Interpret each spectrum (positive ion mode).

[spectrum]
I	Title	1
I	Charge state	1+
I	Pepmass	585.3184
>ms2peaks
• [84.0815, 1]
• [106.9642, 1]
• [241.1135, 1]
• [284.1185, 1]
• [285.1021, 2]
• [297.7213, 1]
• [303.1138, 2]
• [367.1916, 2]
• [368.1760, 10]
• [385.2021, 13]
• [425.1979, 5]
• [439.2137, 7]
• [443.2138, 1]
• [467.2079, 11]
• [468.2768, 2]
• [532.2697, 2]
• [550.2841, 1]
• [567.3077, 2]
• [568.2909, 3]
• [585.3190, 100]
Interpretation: Mass differences fit H2O to 567.3077. It comes off at 81 s.

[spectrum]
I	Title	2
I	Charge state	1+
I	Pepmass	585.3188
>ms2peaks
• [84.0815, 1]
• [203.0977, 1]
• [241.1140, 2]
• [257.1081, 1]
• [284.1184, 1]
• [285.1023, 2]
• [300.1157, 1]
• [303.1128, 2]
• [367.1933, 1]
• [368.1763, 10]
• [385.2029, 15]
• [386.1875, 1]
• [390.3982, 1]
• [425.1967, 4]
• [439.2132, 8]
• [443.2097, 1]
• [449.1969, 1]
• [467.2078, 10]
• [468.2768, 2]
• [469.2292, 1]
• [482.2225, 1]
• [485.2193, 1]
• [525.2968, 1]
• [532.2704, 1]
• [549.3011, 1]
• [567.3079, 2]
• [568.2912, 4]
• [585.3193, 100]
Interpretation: Mass differences fit H2O to 567.3079. It comes off at 86 s.

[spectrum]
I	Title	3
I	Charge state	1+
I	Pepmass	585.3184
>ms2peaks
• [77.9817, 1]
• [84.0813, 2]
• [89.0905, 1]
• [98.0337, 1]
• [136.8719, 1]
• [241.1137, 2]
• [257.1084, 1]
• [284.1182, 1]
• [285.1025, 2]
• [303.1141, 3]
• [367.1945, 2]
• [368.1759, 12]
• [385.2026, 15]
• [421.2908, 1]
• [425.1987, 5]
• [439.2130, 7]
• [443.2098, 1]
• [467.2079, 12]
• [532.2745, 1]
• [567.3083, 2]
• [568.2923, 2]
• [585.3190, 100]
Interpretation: Mass differences fit NH3 to 568.2923, H2O to 567.3083. Fragments with one fitting formula: 84.0813 C5H10N+. It comes off at 91 s.

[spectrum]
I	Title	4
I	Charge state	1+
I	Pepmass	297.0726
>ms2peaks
• [144.0478, 22] "C6H10NOS+"
• [173.0707, 7] "C10H9N2O+"
• [178.0350, 5] "C6H12NOS2+"
• [180.0478, 2]
• [190.0322, 100] "C10H8NOS+"
• [207.0587, 6] "C10H11N2OS+"
• [251.0849, 5] "C12H15N2O2S+"
• [297.0726, 67] "precursor"
Interpretation: Likely OCC1CSC(C2CSC(c3ccccc3O)=N2)N1 (C13H16N2O2S2, [M+H]+). Likely class: Phenols. Estimated probability 0.78. It comes off at 259 s.
Possible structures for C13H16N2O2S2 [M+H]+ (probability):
- OCC1CSC(C2CSC(c3ccccc3O)=N2)N1 78%
- something else 22%

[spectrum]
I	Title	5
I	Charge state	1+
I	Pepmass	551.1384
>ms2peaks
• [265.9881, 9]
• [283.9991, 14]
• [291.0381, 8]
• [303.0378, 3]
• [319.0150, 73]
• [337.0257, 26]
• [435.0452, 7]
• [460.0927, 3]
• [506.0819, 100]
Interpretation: Ranked ion formulas (unconfirmed): C19H28N4O13P+ (score 0.11, explains 83%). Mass differences fit C2H7N to 506.0819. It comes off at 284 s.

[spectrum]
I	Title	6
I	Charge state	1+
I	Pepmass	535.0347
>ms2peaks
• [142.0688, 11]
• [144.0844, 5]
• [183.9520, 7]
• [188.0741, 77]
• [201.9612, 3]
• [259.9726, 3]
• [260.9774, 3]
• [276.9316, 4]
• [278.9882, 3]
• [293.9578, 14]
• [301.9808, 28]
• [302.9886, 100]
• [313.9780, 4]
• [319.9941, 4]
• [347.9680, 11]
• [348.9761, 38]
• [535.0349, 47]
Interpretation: Ranked ion formulas (unconfirmed): C22H16N4NaO7S2+ (score 0.10, explains 100%). It comes off at 338 s.

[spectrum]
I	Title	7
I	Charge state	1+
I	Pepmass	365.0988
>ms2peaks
• [112.0218, 2]
• [142.0320, 2]
• [182.0636, 4] "C9H12NOS+"
• [190.0321, 5] "C10H8NOS+"
• [200.0740, 31] "C9H14NO2S+"
• [212.0741, 64] "C10H14NO2S+"
• [246.0616, 14] "C10H16NO2S2+"
• [365.0989, 100] "precursor"
Interpretation: Tentative composition C17H21N2O3S2+. Estimated probability 0.80. It comes off at 368 s.

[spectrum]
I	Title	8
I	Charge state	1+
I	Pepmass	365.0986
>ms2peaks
• [142.0326, 1]
• [182.0634, 3] "C9H12NOS+"
• [190.0322, 6] "C10H8NOS+"
• [200.0740, 22] "C9H14NO2S+"
• [212.0740, 45] "C10H14NO2S+"
• [246.0616, 9] "C10H16NO2S2+"
• [365.0989, 100] "precursor"
Interpretation: Tentative composition C17H21N2O3S2+. Estimated probability 0.80. It comes off at 378 s.

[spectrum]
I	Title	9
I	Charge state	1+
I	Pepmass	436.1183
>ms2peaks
• [114.0373, 2]
• [141.0607, 2]
• [142.0323, 9] "C6H8NOS+"
• [142.0686, 21] "C7H12NS+"
• [154.0686, 2]
• [173.0712, 3]
• [176.0200, 3]
• [178.0323, 2]
• [180.0477, 3]
• [190.0322, 70] "C10H8NOS+"
• [196.0789, 3]
• [222.0048, 4]
• [224.0195, 9] "C10H10NOS2+"
• [230.0669, 15] "C10H16NOS2+"
• [257.0776, 4]
• [261.0692, 4] "C13H13N2O2S+"
• [277.0466, 4] "C13H13N2OS2+"
• [295.0571, 100] "C13H15N2O2S2+"
• [419.0914, 2]
• [436.1181, 38] "precursor"
Interpretation: Ion C20H26N3O2S3+, likely [M+H]+ of C20H25N3O2S3; structure open. Estimated probability 0.73. It comes off at 392 s.
Possible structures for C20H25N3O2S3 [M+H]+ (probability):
- C=CC1(C)CSC(CC(O)C2CSC(C3CSC(c4ccccc4O)=N3)N2)=N1 (in silico) 13%
- C=C1CSC(C(C)(C)C(O)C2CSC(C3CSC(c4ccccc4O)=N3)N2)=N1 (in silico) 5%
- something else 82%

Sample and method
Instrument: Q Exactive
Preparation in this study: Siderophore standard mixtures with or without mixed metal addition, measured at pH 2 and pH 8 on a Q Exactive; QC, blank and wash runs included.
Study design: A standard mixture of siderophores was infused with a mixture of metals (Zn, Fe, Cu, Co, Ni, Mn) to study metal binding. Runs compare metal addition at 50 and 100 concentration versus no added metal, at acidic and basic pH.
Dose: 0
Method: method 2
Setting: pH 8
Material: siderophore standard mixture
Run type: standard
Treatment: no metal added
Study: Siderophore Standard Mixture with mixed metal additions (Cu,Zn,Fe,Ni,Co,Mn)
